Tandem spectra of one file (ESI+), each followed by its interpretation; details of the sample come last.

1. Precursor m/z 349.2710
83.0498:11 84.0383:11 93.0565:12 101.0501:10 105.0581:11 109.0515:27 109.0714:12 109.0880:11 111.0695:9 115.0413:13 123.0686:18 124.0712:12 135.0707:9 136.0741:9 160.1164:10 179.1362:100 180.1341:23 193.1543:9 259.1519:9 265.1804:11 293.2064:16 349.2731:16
Best ion formula, uncertain: C22H37O3+. A better scan would help confirm this. Much of the strong signal is not assigned to this ion. It comes off at 6.9 min.

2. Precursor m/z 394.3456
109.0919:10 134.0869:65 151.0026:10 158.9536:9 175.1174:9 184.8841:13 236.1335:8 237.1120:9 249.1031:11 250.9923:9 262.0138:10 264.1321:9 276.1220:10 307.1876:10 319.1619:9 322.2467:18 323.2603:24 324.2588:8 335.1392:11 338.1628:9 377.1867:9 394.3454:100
Best ion formula, uncertain: C28H44N+. A better scan would help confirm this. Much of the strong signal is not assigned to this ion. It comes off at 9.7 min.

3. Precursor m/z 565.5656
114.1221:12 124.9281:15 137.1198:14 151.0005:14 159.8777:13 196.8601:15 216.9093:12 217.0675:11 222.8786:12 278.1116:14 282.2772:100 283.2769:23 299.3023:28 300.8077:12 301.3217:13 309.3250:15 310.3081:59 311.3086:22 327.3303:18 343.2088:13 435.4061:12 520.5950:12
Best ion formula, uncertain: C36H73N2O2+. It comes off at 10.4 min.

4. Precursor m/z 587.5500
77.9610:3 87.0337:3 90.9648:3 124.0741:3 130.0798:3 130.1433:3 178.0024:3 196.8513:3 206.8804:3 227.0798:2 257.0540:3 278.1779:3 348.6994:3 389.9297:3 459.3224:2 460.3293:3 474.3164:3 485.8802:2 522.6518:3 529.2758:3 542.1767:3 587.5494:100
Best ion formula, uncertain: C36H72N2NaO2+. Another ion of the same compound would help confirm this. It comes off at 10.5 min.

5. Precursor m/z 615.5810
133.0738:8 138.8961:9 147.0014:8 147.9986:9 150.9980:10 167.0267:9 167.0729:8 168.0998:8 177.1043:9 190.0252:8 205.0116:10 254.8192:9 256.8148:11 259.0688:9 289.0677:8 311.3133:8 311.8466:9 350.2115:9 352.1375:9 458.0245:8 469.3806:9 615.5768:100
Best ion formula, uncertain: C38H76N2NaO2+. Another ion of the same compound would help confirm this. It comes off at 10.7 min.

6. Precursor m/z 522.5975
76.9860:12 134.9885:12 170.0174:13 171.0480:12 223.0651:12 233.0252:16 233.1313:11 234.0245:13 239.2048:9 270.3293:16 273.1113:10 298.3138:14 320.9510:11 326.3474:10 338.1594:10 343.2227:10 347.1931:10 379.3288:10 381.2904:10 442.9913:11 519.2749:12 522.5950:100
Best ion formula, uncertain: C36H76N+. Much of the strong signal is not assigned to this ion. It comes off at 11.0 min.

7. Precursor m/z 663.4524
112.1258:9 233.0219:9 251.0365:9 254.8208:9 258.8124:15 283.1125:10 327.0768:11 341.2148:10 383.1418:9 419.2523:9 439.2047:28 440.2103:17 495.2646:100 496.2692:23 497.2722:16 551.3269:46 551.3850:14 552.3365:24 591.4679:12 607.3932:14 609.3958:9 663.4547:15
Tentatively Tris(2,4-di-tert-butylphenyl)phosphate, CC(C)(C)c1ccc(OP(=O)(Oc2ccc(C(C)(C)C)cc2C(C)(C)C)Oc2ccc(C(C)(C)C)cc2C(C)(C)C)c(C(C)(C)C)c1 (C42H63O4P, [M+H]+). Estimated probability 0.52. It comes off at 11.1 min.
Peaks: 283.1125 C21H15O+; 327.0768 C18H16O4P+; 383.1418 C22H24O4P+; 439.2047 C26H32O4P+; 495.2646 C30H40O4P+; 551.3269 C34H48O4P+; 607.3932 C38H56O4P+; 663.4547 precursor
Candidates for C42H63O4P [M+H]+, with the chance of each: 0.52 Tris(2,4-di-tert-butylphenyl)phosphate, CC(C)(C)c1ccc(OP(=O)(Oc2ccc(C(C)(C)C)cc2C(C)(C)C)Oc2ccc(C(C)(C)C)cc2C(C)(C)C)c(C(C)(C)C)c1; 0.03 tris(2,5-ditert-butylphenyl) phosphate, CC(C)(C)c1ccc(C(C)(C)C)c(OP(=O)(Oc2cc(C(C)(C)C)ccc2C(C)(C)C)Oc2cc(C(C)(C)C)ccc2C(C)(C)C)c1; 0.45 other

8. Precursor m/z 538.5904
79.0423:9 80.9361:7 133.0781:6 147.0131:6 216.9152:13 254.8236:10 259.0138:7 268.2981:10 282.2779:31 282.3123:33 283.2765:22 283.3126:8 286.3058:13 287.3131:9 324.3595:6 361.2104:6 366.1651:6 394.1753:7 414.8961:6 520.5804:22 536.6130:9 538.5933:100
Best ion formula, uncertain: C36H76NO+. It comes off at 11.3 min.

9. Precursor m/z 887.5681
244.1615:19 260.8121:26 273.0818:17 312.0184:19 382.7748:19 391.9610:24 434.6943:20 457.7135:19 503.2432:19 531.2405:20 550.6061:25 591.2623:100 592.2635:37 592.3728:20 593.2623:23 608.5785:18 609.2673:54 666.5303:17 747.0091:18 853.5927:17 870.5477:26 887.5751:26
Best ion formula, uncertain: C55H75N4O6+. Estimated probability 0.58. It comes off at 11.5 min.
Peaks: 273.0818 C9H13N4O6+; 531.2405 C33H31N4O3+; 591.2623 C35H35N4O5+; 593.2623 C36H37N2O6+; 609.2673 C35H37N4O6+; 870.5477 C55H72N3O6+; 887.5751 precursor
Candidates for C55H74N4O6 [M+H]+, with the chance of each: 0.15 Bacteriochlorophyll B, CC=C1c2cc3[nH]c4c(c3C)C(=O)C(C(=O)OC)c4c3nc(cc4[nH]c(cc(n2)C1C)c(C(C)=O)c4C)C(C)C3CCC(=O)OCC=C(C)CCCC(C)CCCC(C)CCCC(C)C; 0.85 other

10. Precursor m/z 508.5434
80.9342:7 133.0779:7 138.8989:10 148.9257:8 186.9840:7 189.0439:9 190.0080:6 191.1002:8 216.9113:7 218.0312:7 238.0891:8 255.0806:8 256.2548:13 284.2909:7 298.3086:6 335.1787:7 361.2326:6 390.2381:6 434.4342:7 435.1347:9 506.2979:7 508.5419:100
Best ion formula, uncertain: C34H70NO+. A better scan would help confirm this. It comes off at 12.6 min.

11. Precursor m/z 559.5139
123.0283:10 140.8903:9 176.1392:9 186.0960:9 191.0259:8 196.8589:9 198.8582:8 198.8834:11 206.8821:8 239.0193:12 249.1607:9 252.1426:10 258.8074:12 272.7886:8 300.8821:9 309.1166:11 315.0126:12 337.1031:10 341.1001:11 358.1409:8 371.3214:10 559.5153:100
Best ion formula, uncertain: C34H68N2NaO2+. Another ion of the same compound would help confirm this. It comes off at 12.8 min.

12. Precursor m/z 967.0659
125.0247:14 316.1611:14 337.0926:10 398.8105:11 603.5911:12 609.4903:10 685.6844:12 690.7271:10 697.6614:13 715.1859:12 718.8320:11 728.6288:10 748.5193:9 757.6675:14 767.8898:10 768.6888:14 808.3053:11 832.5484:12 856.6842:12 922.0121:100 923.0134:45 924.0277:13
Precursor loses C2H7N to 922.0121. It comes off at 13.7 min.

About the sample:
Acquired on: maXis
Study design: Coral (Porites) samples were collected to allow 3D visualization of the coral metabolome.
Run type: pooled QC
Title: 3D Coral Metabolomics
Keywords: coral
Repository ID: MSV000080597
